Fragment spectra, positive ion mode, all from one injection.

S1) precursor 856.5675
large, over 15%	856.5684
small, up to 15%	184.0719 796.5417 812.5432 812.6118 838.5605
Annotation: Ion formula probably C46H83NO11P+. Likely class: Glycerophospholipids. Eluted at 4.0 min.
Assigned peaks: 856.5684: precursor | 838.5605: C46H81NO10P+ (loss of H2O) | 812.5432: C44H79NO10P+ (loss of C2H4O) | 184.0719: C9H12O4+•

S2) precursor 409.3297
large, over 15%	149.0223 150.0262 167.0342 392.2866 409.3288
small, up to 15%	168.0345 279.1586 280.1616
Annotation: The ion is C23H46NaO4+. This ion alone may not settle the call. Eluted at 4.1 min.

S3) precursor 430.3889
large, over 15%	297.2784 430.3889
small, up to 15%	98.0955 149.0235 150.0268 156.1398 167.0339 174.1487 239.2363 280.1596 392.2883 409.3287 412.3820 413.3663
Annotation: The ion is C25H52NO4+. This scan alone may not settle the call. Eluted at 4.1 min.

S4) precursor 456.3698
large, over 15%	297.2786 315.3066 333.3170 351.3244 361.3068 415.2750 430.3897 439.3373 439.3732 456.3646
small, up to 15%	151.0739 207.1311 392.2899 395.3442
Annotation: The ion is C26H50NO5+. This scan alone may not settle the call. Eluted at 4.1 min.

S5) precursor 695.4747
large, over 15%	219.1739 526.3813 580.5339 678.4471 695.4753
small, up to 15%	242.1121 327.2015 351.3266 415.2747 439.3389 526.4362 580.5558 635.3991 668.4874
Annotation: Candidate ion formulas, none certain: C38H64N4NaO6+, score 0.71; C40H63N4O6+, score 0.28. If right, neutral C38H64N4O6, [M+Na]+. Under C38H64N4NaO6+: assigned ions: 678.4471 C38H61N3NaO6+, 415.2747 C26H36N2NaO+, 351.3266 C23H43O2+, 219.1739 C15H23O+. Neutral losses: NH3 to 678.4471. Eluted at 4.1 min.

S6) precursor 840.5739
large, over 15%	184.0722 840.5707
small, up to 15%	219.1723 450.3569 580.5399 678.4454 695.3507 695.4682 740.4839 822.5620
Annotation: Probably PC 38:5;O2, C46H82NO10P, as [M+H]+. Eluted at 4.1 min.
Assigned peaks: 840.5707: precursor | 822.5620: C46H81NO9P+ (loss of H2O) | 740.4839: C40H71NO9P+ (loss of C6H12O) | 450.3569: C27H48NO4+ | 184.0722: C5H15NO4P+

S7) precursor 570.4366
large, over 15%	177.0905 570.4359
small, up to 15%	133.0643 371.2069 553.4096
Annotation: Candidate ion formulas, none certain: C32H60NO7+, score 0.61. Under C32H60NO7+: assigned ions: 371.2069 C19H31O7+, 177.0905 C11H13O2+, 133.0643 C9H9O+. Eluted at 4.1 min.

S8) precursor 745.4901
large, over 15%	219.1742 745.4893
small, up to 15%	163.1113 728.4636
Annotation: [M+NH4]+ of C44H61N3O6; best candidate, uncertain: CC(C)(C)c1cc(Cn2c(=O)n(Cc3cc(C(C)(C)C)c(O)c(C(C)(C)C)c3)c(=O)n(Cc3cc(C(C)(C)C)c(O)c(C(C)(C)C)c3)c2=O)ccc1O. Eluted at 4.2 min.
Assigned peaks: 745.4893: precursor | 728.4636: C44H62N3O6+ (loss of NH3) | 219.1742: C15H23O+ | 163.1113: C11H15O+
Structure candidates for C44H61N3O6 [M+NH4]+, most likely first: 67% CC(C)(C)c1cc(Cn2c(=O)n(Cc3cc(C(C)(C)C)c(O)c(C(C)(C)C)c3)c(=O)n(Cc3cc(C(C)(C)C)c(O)c(C(C)(C)C)c3)c2=O)ccc1O | 33% something else

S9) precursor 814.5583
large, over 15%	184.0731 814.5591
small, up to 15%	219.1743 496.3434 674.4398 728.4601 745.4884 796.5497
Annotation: Ion formula probably C44H81NO10P+. Likely class: Glycerophospholipids. Eluted at 4.2 min.
Assigned peaks: 814.5591: precursor | 796.5497: C44H79NO9P+ (loss of H2O) | 745.4884: C39H72NO10P+• | 674.4398: C35H65NO9P+ (loss of C9H16O) | 219.1743: C15H23O+ | 184.0731: C5H15NO4P+

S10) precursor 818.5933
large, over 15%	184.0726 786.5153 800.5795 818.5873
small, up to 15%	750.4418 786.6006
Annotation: Ion formula probably C44H85NO10P+. Eluted at 4.3 min.

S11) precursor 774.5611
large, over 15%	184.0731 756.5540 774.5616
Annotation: Tentatively the lipid PC 34:2;O (C42H80NO9P, [M+H]+). This scan alone may not settle the call. Eluted at 4.4 min.
Assigned peaks: 774.5616: precursor | 756.5540: C42H79NO8P+ (loss of H2O) | 184.0731: C5H15NO4P+

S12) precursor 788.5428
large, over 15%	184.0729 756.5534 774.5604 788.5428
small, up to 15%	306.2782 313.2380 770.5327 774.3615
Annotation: Tentatively the lipid PS 36:2 (C42H78NO10P, [M+H]+). Eluted at 4.4 min.

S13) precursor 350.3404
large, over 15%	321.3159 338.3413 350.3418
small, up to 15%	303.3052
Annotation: Ion formula probably C23H44NO+. Eluted at 4.5 min.
Assigned peaks: 350.3418: precursor | 321.3159: C22H41O+ (loss of CH3N) | 303.3052: C22H39+ (loss of CH5NO)

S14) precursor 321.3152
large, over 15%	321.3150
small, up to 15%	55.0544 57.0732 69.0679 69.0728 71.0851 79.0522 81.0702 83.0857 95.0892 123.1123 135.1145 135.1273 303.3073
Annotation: The ion is C22H41O+. This scan alone may not settle the call. Eluted at 4.5 min.

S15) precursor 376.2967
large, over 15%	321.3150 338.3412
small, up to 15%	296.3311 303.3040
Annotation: Ion formula probably C22H43KNO+. This ion alone may not settle the call. Some main peaks are unassigned, so the spectrum may be mixed. Eluted at 4.5 min.

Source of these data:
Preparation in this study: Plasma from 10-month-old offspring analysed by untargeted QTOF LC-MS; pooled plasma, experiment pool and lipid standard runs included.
Run type: pooled QC
Data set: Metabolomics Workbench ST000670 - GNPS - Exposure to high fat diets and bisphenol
